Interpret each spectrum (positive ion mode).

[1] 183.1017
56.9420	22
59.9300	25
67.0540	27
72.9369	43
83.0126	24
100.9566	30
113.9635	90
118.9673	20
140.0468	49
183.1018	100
C10H15O3+; most likely C10H14O3 as [M+H]+. No structure assigned. Some main peaks are unassigned, so the spectrum may be mixed. tR 5.9 min.

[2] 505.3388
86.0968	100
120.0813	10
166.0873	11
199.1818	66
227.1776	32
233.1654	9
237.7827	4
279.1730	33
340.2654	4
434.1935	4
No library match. Formula: undetermined. Fragments with one fitting formula: 120.0813 C8H10N+, 86.0968 C5H12N+. Possible markers: 86.0968 (leucine or isoleucine immonium). tR 6.0 min.

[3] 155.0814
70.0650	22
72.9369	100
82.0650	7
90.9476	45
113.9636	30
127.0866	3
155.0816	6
Tentative composition C7H11N2O2+. Some main peaks are unassigned, so the spectrum may be mixed. tR 6.0 min.

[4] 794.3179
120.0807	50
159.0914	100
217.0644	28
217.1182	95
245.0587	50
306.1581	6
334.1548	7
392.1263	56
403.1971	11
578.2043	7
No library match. Formula: undetermined. Fragments with one fitting formula: 159.0914 C10H11N2+, 120.0807 C8H10N+. Possible markers: 159.0914 (tryptophan immonium), 120.0807 (phenylalanine immonium). tR 6.1 min.

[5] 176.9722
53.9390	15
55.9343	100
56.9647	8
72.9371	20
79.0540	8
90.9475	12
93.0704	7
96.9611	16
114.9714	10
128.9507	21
Reads as inorganic or metal-containing ion. (p = 0.80). tR 6.1 min.

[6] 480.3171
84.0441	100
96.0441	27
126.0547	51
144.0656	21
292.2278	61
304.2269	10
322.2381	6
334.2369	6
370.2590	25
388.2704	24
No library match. Formula: undetermined. Fragments with one fitting formula: 144.0656 C6H10NO3+, 126.0547 C6H8NO2+, 96.0441 C5H6NO+, 84.0441 C4H6NO+. Possible markers: 84.0441 (glutamate or glutamine fragment). tR 6.2 min.

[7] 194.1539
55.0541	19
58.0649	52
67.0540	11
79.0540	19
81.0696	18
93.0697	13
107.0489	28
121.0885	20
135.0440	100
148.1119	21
Tentative composition C12H20NO+. (p = 0.81). tR 6.2 min.
Peaks: 55.0541: C4H7+ loss of C8H13NO; 58.0649: C3H8N+ loss of C9H12O; 67.0540: C5H7+ loss of C7H13NO; 79.0540: C6H7+ loss of C6H13NO; 81.0696: C6H9+ loss of C6H11NO; 93.0697: C7H9+ loss of C5H11NO; 107.0489: C7H7O+ loss of C5H13N; 121.0885: C8H11N+•; 148.1119: C10H14N+ loss of C2H6O

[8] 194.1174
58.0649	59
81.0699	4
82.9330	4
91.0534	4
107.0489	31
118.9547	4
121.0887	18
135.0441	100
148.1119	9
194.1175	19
[M]+ of C11H16NO2; best candidate, uncertain: (4-carboxyphenyl)methyl-trimethylazanium, C[N+](C)(C)Cc1ccc(C(=O)O)cc1. (p = 0.56). tR 6.2 min.
Peaks: 58.0649: C3H8N+ loss of C8H8O2; 91.0534: C7H7+ loss of C4H9NO2; 107.0489: C7H7O+ loss of C4H9NO; 121.0887: C8H11N+•; 135.0441: C8H7O2+ loss of C3H9N; 148.1119: C10H14N+ loss of CH2O2; 194.1175: precursor
Candidates for C11H16NO2 [M]+, with the chance of each: (4-carboxyphenyl)methyl-trimethylazanium, C[N+](C)(C)Cc1ccc(C(=O)O)cc1 (56%); (3-carboxyphenyl)methyl-trimethylazanium, C[N+](C)(C)Cc1cccc(C(=O)O)c1 (6%); other (38%)

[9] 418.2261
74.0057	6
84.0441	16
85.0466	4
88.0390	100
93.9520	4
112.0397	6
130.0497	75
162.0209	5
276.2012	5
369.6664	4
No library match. Tentative formulas, best first: C20H36NO6S+ (score 0.79, explains 74%). If right, neutral C20H35NO6S, [M+H]+. Assuming C20H36NO6S+: peaks explained: 162.0209 C5H8NO3S+, 130.0497 C5H8NO3+, 112.0397 C5H6NO2+, 88.0390 C3H6NO2+, 84.0441 C4H6NO+, 74.0057 C2H4NS+. tR 6.3 min.

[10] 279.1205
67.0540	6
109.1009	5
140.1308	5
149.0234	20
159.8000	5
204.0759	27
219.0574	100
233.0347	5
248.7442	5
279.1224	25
Tentative composition C13H20NaO5+. tR 6.3 min.

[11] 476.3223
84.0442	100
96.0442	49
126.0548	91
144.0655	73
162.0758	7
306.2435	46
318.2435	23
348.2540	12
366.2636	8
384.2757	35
C24H46NO8+; most likely C24H45NO8 as [M+H]+. No structure assigned. (p = 0.83). tR 6.5 min.
Peaks: 84.0442: C4H6NO+; 96.0442: C5H6NO+; 126.0548: C6H8NO2+; 144.0655: C6H10NO3+; 162.0758: C6H12NO4+; 348.2540: C21H34NO3+ loss of C3H12O5; 366.2636: C21H36NO4+ loss of C3H10O4; 384.2757: C21H38NO5+ loss of C3H8O3

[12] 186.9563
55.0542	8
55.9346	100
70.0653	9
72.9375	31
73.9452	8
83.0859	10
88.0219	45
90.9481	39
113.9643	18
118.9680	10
Reads as inorganic or metal-containing ion. (p = 0.80). tR 6.5 min.

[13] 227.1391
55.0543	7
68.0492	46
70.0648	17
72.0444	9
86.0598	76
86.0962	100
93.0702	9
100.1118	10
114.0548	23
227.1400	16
[M+H]+ of C11H18N2O3; a weak lead is cyclo(L-Leu-L-4-Hyp), CC(C)CC1NC(=O)C2CC(O)CN2C1=O or something close to it. (p = 0.70). tR 6.5 min.
Peaks: 55.0543: C4H7+ loss of C7H12N2O3; 68.0492: C4H6N+ loss of C7H13NO3; 70.0648: C4H8N+ loss of C7H11NO3; 72.0444: C3H6NO+ loss of C8H13NO2; 86.0598: C4H8NO+ loss of C7H11NO2; 86.0962: C5H12N+ loss of C6H7NO3; 93.0702: C7H9+ loss of C4H10N2O3; 100.1118: C6H14N+ loss of C5H5NO3; 114.0548: C5H8NO2+ loss of C6H11NO; 227.1400: precursor
Candidates for C11H18N2O3 [M+H]+, with the chance of each: cyclo(L-Leu-L-4-Hyp), CC(C)CC1NC(=O)C2CC(O)CN2C1=O (42%); CC(C)CC1NC(=O)C2C(O)CCN2C1=O (26%); CCC(C)C1NC(=O)C2C(O)CCN2C1=O (5%); CCC(C)C1NC(=O)C2CCC(O)N2C1=O (4%); CC(C)CC1N=C(O)C2CCC(O)N2C1=O (3%); other (20%)

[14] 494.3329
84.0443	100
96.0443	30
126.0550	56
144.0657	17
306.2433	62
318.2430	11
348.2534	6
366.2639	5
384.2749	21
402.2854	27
Tentative composition C24H48NO9+. (p = 0.64). tR 6.5 min.
Peaks: 84.0443: C4H6NO+; 96.0443: C5H6NO+; 126.0550: C6H8NO2+; 144.0657: C6H10NO3+; 348.2534: C21H34NO3+ loss of C3H14O6; 366.2639: C21H36NO4+ loss of C3H12O5; 384.2749: C21H38NO5+ loss of C3H10O4; 402.2854: C21H40NO6+ loss of C3H8O3

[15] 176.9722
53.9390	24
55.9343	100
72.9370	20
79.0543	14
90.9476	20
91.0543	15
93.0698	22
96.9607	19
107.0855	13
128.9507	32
Reads as inorganic or metal-containing ion. (p = 0.80). tR 6.6 min.

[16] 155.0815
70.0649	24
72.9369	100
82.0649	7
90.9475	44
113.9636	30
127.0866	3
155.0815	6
Tentative composition C7H11N2O2+. Some main peaks are unassigned, so the spectrum may be mixed. tR 6.6 min.

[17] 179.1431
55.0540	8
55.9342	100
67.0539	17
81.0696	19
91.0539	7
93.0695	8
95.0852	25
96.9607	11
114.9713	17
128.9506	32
C12H19O+; most likely C12H18O as [M+H]+. No structure assigned. Some main peaks are unassigned, so the spectrum may be mixed. tR 6.6 min.

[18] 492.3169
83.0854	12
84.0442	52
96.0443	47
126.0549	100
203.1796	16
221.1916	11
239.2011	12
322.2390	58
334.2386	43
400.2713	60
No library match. Formula: undetermined. Fragments with one fitting formula: 126.0549 C6H8NO2+, 96.0443 C5H6NO+, 84.0442 C4H6NO+, 83.0854 C6H11+. Possible markers: 84.0442 (glutamate or glutamine fragment). tR 6.7 min.

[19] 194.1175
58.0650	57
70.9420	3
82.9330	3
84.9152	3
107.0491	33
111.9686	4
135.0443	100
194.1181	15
[M]+ of C11H16NO2; best candidate, uncertain: (4-carboxyphenyl)methyl-trimethylazanium, C[N+](C)(C)Cc1ccc(C(=O)O)cc1. (p = 0.58). tR 6.8 min.
Peaks: 58.0650: C3H8N+ loss of C8H8O2; 107.0491: C7H7O+ loss of C4H9NO; 135.0443: C8H7O2+ loss of C3H9N; 194.1181: precursor
Candidates for C11H16NO2 [M]+, with the chance of each: (4-carboxyphenyl)methyl-trimethylazanium, C[N+](C)(C)Cc1ccc(C(=O)O)cc1 (58%); (3-carboxyphenyl)methyl-trimethylazanium, C[N+](C)(C)Cc1cccc(C(=O)O)c1 (6%); other (36%)

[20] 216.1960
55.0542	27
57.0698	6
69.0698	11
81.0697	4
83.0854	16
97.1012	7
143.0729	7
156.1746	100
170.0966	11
[M+H]+ of C12H25NO2; a weak lead is 3-aminododecanoic acid, CCCCCCCCCC(N)CC(=O)O or something close to it. (p = 0.60). tR 6.8 min.
Peaks: 55.0542: C4H7+ loss of C8H19NO2; 57.0698: C4H9+ loss of C8H17NO2; 69.0698: C5H9+ loss of C7H17NO2; 83.0854: C6H11+ loss of C6H15NO2; 97.1012: C7H13+ loss of C5H13NO2; 156.1746: C10H22N+ loss of C2H4O2
Candidates for C12H25NO2 [M+H]+, with the chance of each: 3-aminododecanoic acid, CCCCCCCCCC(N)CC(=O)O (60%); 3-amino-10-methylundecanoic acid, CC(C)CCCCCCC(N)CC(=O)O (4%); other (36%)

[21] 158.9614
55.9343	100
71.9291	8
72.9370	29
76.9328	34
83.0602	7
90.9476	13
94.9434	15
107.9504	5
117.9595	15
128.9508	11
Reads as inorganic or metal-containing ion. (p = 0.80). tR 6.9 min.

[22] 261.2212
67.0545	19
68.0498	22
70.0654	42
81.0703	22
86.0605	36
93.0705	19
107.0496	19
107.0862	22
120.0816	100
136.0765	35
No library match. Formula: undetermined. Fragments with one fitting formula: 107.0496 C7H7O+, 93.0705 C7H9+, 81.0703 C6H9+, 67.0545 C5H7+. tR 6.9 min.

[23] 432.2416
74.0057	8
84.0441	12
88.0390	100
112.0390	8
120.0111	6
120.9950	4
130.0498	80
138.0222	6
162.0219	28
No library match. Tentative formulas, best first: C21H38NO6S+ (score 0.80, explains 95%). If right, neutral C21H37NO6S, [M+H]+. Assuming C21H38NO6S+: fragments: 162.0219 C5H8NO3S+, 138.0222 C3H8NO3S+, 130.0498 C5H8NO3+, 120.0111 C3H6NO2S+, 112.0390 C5H6NO2+, 88.0390 C3H6NO2+, 84.0441 C4H6NO+, 74.0057 C2H4NS+. tR 7.0 min.

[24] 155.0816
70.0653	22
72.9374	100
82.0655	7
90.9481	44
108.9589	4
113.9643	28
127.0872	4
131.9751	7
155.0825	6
Tentative composition C7H11N2O2+. Some main peaks are unassigned, so the spectrum may be mixed. tR 7.1 min.

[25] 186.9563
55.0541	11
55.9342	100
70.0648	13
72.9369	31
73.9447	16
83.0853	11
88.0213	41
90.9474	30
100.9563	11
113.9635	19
Reads as inorganic or metal-containing ion. (p = 0.80). tR 7.1 min.

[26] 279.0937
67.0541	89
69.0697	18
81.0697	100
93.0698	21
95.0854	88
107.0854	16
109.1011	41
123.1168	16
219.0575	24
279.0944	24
Ion formula C18H16OP+; adduct and structure open. tR 7.2 min.

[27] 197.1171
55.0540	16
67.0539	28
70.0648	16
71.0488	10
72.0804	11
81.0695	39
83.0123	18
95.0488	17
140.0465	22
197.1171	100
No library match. Formula: undetermined. Fragments with one fitting formula: 95.0488 C6H7O+, 83.0123 C4H3O2+, 81.0695 C6H9+, 72.0804 C4H10N+, 71.0488 C4H7O+, 67.0539 C5H7+, 55.0540 C4H7+. tR 7.2 min.

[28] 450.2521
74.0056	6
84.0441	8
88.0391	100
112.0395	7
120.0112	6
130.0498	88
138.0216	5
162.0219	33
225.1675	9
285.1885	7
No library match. Tentative formulas, best first: C21H40NO7S+ (score 0.54, explains 84%). Assuming C21H40NO7S+: main product ions: 285.1885 C16H29O2S+, 225.1675 C14H25S+, 162.0219 C5H8NO3S+, 138.0216 C3H8NO3S+, 130.0498 C5H8NO3+, 120.0112 C3H6NO2S+, 112.0395 C5H6NO2+, 88.0391 C3H6NO2+, 84.0441 C4H6NO+, 74.0056 C2H4NS+. tR 7.2 min.

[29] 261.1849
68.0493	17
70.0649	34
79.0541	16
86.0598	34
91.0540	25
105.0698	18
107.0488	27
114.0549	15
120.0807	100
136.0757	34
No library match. Formula: undetermined. Fragments with one fitting formula: 107.0488 C7H7O+, 105.0698 C8H9+, 91.0540 C7H7+, 79.0541 C6H7+, 70.0649 C4H8N+, 68.0493 C4H6N+. Possible markers: 91.0540 (benzyl or tropylium), 70.0649 (proline immonium). tR 7.2 min.

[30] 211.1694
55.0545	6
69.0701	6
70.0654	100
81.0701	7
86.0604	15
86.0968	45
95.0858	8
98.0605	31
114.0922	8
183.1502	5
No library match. Formula: undetermined. Fragments with one fitting formula: 95.0858 C7H11+, 81.0701 C6H9+, 69.0701 C5H9+, 55.0545 C4H7+. tR 7.4 min.

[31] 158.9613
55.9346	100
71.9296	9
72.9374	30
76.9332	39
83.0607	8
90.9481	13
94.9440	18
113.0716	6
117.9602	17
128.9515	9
Reads as inorganic or metal-containing ion. (p = 0.80). tR 7.4 min.

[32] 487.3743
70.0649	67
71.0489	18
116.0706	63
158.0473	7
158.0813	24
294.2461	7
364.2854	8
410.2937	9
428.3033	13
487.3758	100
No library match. Tentative formulas, best first: C26H51N2O6+ (score 0.40, explains 62%). Fragments with one fitting formula: 158.0813 C7H12NO3+, 116.0706 C5H10NO2+, 71.0489 C4H7O+, 70.0649 C4H8N+. Possible markers: 70.0649 (proline immonium). tR 7.5 min.

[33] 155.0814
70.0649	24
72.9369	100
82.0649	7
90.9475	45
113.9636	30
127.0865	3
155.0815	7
Tentative composition C7H11N2O2+. Some main peaks are unassigned, so the spectrum may be mixed. tR 7.5 min.

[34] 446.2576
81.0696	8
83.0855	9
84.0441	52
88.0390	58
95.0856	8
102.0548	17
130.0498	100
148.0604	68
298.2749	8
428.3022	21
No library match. Tentative formulas, best first: C22H40NO6S+ (score 0.73, explains 79%). Assuming C22H40NO6S+: fragment formulas: 298.2749 C18H36NO2+, 148.0604 C5H10NO4+, 130.0498 C5H8NO3+, 102.0548 C4H8NO2+, 95.0856 C7H11+, 88.0390 C3H6NO2+, 84.0441 C4H6NO+, 83.0855 C6H11+, 81.0696 C6H9+. tR 7.5 min.

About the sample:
Sample origin: Amycolatopsis japonicum
Instrument: Orbitrap ID-X
Preparation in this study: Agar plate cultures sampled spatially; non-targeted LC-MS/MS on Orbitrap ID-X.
Genotype: EDDS gene deletion mutant
Setting: agar plate
Title: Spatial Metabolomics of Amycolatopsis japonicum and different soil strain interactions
